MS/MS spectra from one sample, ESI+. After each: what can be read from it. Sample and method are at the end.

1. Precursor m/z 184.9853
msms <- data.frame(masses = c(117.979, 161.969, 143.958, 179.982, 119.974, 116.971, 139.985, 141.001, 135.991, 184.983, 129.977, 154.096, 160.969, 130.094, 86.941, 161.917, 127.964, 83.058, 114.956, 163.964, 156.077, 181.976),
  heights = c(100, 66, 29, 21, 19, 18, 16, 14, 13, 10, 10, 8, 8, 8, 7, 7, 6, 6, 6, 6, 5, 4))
Likely inorganic or metal-containing ion. (p = 0.80). RT 820 s.

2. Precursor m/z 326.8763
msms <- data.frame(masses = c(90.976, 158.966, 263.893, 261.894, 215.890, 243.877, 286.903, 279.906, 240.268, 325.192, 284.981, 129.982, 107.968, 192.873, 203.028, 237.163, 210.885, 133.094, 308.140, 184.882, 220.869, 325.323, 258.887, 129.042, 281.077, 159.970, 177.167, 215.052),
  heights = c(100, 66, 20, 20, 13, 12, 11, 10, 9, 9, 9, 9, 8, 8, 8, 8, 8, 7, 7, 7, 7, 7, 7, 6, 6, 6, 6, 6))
Likely inorganic or metal-containing ion. (p = 0.65). RT 822 s.

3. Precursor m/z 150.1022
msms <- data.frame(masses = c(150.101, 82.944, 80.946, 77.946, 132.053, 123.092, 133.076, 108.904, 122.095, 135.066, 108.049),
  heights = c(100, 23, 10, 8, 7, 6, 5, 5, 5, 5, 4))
Tentative composition C8H12N3+. This scan alone may not settle the call. RT 823 s.

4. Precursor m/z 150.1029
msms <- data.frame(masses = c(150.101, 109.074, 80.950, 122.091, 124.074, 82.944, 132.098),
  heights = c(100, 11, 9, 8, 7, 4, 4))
Composition C8H12N3+; not identified further. This scan alone may not settle the call. RT 826 s.

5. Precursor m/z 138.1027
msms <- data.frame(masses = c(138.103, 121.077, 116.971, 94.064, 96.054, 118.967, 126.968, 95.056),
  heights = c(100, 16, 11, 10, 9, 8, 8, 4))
Tentative composition C7H12N3+. This scan alone may not settle the call. RT 831 s.

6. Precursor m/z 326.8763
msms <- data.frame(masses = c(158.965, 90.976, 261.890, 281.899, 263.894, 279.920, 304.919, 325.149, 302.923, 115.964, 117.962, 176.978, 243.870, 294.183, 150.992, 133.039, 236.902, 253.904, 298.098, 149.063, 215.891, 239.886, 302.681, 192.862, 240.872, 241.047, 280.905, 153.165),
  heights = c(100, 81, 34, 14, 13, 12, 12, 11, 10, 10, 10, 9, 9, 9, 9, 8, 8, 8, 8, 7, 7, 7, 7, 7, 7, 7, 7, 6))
Likely inorganic or metal-containing ion. (p = 0.65). RT 824 s.

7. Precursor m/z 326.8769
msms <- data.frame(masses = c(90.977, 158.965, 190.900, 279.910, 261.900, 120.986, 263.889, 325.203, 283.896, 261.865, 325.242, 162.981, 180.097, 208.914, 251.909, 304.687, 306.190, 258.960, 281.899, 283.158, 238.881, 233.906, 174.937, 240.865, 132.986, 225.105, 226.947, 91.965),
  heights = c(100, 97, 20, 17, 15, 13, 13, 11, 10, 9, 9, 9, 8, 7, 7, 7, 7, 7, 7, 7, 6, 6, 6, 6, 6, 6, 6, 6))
Likely inorganic or metal-containing ion. (p = 0.65). RT 825 s.

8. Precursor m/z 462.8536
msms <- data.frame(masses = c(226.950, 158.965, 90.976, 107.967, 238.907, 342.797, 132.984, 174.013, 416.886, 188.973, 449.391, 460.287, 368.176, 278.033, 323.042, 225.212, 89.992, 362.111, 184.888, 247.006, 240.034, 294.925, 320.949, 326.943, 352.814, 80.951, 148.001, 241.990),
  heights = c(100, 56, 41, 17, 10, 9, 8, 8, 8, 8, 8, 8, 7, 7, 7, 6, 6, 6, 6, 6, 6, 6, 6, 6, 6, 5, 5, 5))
Likely inorganic or metal-containing ion. (p = 0.65). RT 829 s.

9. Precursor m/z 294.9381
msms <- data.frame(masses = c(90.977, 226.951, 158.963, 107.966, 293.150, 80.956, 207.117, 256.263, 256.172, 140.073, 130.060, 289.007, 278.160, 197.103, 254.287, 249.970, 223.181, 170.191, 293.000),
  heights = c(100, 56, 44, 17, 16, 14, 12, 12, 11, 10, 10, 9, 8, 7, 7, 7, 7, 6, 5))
Likely inorganic or metal-containing ion. (p = 0.80). RT 823 s.

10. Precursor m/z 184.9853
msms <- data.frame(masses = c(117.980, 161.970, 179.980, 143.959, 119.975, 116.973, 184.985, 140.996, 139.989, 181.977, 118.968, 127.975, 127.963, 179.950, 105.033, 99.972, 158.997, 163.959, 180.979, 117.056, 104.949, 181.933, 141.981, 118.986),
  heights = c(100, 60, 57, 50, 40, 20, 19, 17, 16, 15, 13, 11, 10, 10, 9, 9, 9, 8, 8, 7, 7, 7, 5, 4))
Likely inorganic or metal-containing ion. (p = 0.80). RT 818 s.

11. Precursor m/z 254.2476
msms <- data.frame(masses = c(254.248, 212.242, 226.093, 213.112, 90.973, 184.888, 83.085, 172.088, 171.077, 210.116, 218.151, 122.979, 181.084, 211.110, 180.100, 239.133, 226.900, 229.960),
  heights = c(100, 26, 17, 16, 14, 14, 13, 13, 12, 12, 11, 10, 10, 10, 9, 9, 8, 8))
Tentative composition C16H32NO+. This scan alone may not settle the call. Some main peaks are unassigned, so the spectrum may be mixed. RT 830 s.

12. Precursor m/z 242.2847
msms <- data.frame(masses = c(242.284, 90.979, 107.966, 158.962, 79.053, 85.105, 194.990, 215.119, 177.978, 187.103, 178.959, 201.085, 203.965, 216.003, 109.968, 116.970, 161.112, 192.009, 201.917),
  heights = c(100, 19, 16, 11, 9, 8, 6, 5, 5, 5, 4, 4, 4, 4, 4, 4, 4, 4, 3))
Composition C16H36N+; not identified further. This scan alone may not settle the call. RT 826 s.

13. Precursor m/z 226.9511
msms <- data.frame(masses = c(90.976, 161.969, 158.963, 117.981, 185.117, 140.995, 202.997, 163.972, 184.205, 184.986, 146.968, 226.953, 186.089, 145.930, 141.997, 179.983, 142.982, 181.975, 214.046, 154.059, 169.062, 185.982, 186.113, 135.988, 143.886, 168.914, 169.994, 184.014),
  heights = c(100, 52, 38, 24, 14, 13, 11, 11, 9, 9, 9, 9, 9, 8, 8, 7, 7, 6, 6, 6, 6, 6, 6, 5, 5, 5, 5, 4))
Likely inorganic or metal-containing ion. (p = 0.65). RT 818 s.

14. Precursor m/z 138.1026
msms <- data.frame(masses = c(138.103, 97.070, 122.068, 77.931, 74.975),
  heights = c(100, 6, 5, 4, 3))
Ion C7H12N3+, likely [M+H]+ of C7H11N3; structure open. RT 835 s.

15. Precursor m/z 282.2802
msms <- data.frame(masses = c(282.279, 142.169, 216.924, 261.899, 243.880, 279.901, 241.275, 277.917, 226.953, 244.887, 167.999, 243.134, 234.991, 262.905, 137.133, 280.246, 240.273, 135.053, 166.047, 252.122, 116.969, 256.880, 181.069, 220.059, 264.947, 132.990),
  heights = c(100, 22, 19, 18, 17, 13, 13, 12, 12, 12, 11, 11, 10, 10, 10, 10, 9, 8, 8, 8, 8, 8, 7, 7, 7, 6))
Tentative composition C18H36NO+. This scan alone may not settle the call. RT 827 s.

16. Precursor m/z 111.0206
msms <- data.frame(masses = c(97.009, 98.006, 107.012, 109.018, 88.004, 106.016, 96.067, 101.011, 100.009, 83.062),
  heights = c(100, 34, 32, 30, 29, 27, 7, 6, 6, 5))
Tentative composition C2H8O3P+. This scan alone may not settle the call. Some main peaks are unassigned, so the spectrum may be mixed. RT 821 s.

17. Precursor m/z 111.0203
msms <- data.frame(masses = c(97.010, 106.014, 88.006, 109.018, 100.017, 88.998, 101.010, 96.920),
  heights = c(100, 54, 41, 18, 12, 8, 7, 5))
Tentative composition C2H8O3P+. This scan alone may not settle the call. Some main peaks are unassigned, so the spectrum may be mixed. RT 827 s.

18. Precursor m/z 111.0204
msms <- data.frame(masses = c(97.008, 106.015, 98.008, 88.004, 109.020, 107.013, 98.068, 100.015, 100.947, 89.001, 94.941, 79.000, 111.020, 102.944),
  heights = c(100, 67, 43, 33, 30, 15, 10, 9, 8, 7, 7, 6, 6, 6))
Tentative composition C2H8O3P+. This scan alone may not settle the call. Some main peaks are unassigned, so the spectrum may be mixed. RT 820 s.

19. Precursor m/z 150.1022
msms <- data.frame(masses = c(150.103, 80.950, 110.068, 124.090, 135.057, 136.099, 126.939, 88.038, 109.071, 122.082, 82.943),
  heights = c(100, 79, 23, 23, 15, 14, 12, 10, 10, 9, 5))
Composition C8H12N3+; not identified further. This scan alone may not settle the call. RT 820 s.

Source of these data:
Organism or sample type: Citrus sinensis
MS platform: maXis 4G
Preparation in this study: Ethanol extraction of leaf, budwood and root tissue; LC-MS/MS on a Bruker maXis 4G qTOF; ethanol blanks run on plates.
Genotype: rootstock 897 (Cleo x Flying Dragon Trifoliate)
Health: Sick
Material: Budwood
Extract: ethanol
Disease rating: 3
Setting: orchard grove
Strain: Ruby Red scion
Dataset: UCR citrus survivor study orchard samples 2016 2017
